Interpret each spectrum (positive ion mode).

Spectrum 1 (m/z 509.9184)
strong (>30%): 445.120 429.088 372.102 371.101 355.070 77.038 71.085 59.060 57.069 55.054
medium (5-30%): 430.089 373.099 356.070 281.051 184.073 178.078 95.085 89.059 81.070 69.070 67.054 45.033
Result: By mass alone: 95.085 C7H11+, 81.070 C6H9+, 77.038 C6H5+, 71.085 C5H11+, 69.070 C5H9+, 59.060 C2H7N2+. RT = 18.0 min

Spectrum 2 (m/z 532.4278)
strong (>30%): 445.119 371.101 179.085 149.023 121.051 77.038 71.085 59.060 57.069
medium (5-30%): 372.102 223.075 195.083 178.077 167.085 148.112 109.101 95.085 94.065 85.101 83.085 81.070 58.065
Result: By mass alone: 148.112 C10H14N+, 94.065 C6H8N+, 85.101 C6H13+, 83.085 C6H11+, 77.038 C6H5+, 71.085 C5H11+, 59.060 C2H7N2+, 58.065 C3H8N+. RT = 18.0 min

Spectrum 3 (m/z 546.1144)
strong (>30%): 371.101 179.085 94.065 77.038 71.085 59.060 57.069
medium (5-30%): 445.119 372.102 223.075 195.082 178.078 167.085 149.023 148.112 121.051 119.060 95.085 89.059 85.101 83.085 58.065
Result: By mass alone: 148.112 C10H14N+, 94.065 C6H8N+, 89.059 C4H9O2+, 83.085 C6H11+, 77.038 C6H5+, 71.085 C5H11+, 59.060 C2H7N2+, 58.065 C3H8N+. RT = 18.0 min

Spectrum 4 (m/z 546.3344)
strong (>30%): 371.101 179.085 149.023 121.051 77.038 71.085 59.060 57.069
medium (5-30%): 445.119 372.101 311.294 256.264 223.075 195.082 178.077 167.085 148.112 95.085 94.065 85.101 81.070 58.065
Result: By mass alone: 94.065 C6H8N+, 81.070 C6H9+, 71.085 C5H11+, 59.060 C2H7N2+, 58.065 C3H8N+. RT = 17.9 min

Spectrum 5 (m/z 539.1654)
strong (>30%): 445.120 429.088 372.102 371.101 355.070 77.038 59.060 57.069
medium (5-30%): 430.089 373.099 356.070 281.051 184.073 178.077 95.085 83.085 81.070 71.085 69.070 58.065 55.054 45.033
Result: By mass alone: 95.085 C7H11+, 83.085 C6H11+, 81.070 C6H9+, 71.085 C5H11+, 69.070 C5H9+, 59.060 C2H7N2+, 58.065 C3H8N+. RT = 17.9 min

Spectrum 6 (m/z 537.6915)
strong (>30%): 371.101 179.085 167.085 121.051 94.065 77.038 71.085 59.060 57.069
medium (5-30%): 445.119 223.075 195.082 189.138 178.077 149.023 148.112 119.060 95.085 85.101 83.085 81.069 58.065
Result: By mass alone: 94.065 C6H8N+, 83.085 C6H11+, 81.069 C6H9+, 77.038 C6H5+, 71.085 C5H11+, 59.060 C2H7N2+, 58.065 C3H8N+. RT = 18.0 min

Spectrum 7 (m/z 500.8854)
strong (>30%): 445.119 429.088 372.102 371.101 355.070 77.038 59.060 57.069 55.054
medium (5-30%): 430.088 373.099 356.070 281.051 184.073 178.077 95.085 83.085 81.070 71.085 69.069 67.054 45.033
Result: By mass alone: 95.085 C7H11+, 83.085 C6H11+, 81.070 C6H9+, 71.085 C5H11+, 69.069 C5H9+, 59.060 C2H7N2+. RT = 18.0 min

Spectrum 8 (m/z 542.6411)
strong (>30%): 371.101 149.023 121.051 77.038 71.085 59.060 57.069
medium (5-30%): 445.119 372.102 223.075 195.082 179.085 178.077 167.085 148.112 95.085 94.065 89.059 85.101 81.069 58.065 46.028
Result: By mass alone: 95.085 C7H11+, 94.065 C6H8N+, 89.059 C4H9O2+, 81.069 C6H9+, 77.038 C6H5+, 71.085 C5H11+, 59.060 C2H7N2+, 58.065 C3H8N+. RT = 18.0 min

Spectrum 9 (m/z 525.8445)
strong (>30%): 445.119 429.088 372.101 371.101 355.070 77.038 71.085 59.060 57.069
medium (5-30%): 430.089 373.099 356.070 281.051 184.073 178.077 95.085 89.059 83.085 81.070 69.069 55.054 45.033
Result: By mass alone: 89.059 C4H9O2+, 83.085 C6H11+, 81.070 C6H9+, 71.085 C5H11+, 69.069 C5H9+, 59.060 C2H7N2+. RT = 18.0 min

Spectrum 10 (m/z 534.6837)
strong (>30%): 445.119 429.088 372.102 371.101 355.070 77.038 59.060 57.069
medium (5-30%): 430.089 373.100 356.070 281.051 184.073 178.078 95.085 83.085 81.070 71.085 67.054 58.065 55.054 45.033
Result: By mass alone: 83.085 C6H11+, 81.070 C6H9+, 71.085 C5H11+, 59.060 C2H7N2+, 58.065 C3H8N+. RT = 18.0 min

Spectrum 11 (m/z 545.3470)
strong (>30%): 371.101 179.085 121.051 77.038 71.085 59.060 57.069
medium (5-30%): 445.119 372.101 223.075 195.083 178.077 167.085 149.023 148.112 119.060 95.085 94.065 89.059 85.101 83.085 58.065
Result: Tentative composition C32H49O7+. RT = 18.0 min

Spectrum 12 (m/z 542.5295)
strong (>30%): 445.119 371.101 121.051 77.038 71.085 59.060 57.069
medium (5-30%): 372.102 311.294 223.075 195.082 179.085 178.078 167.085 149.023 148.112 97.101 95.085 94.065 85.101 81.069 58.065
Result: By mass alone: 148.112 C10H14N+, 97.101 C7H13+, 95.085 C7H11+, 94.065 C6H8N+, 85.101 C6H13+, 71.085 C5H11+, 59.060 C2H7N2+, 58.065 C3H8N+. RT = 17.9 min

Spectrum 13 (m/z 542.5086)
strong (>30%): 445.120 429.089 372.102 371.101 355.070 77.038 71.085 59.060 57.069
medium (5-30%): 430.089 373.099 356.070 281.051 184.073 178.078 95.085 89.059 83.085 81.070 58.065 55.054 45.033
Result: By mass alone: 89.059 C4H9O2+, 83.085 C6H11+, 81.070 C6H9+, 71.085 C5H11+, 59.060 C2H7N2+, 58.065 C3H8N+. RT = 17.9 min

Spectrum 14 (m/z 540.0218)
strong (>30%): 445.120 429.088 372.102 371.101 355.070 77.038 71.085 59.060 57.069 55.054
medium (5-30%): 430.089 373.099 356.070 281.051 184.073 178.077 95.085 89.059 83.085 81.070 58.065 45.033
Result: By mass alone: 95.085 C7H11+, 89.059 C4H9O2+, 83.085 C6H11+, 81.070 C6H9+, 77.038 C6H5+, 71.085 C5H11+, 59.060 C2H7N2+, 58.065 C3H8N+. RT = 17.9 min

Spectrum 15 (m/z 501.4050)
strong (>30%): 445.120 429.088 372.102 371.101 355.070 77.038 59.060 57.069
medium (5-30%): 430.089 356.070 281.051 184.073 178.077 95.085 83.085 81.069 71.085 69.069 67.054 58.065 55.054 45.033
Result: By mass alone: 83.085 C6H11+, 81.069 C6H9+, 77.038 C6H5+, 71.085 C5H11+, 69.069 C5H9+, 67.054 C5H7+, 59.060 C2H7N2+, 58.065 C3H8N+. RT = 18.0 min

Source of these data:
Species named by the depositors: Water
Sample: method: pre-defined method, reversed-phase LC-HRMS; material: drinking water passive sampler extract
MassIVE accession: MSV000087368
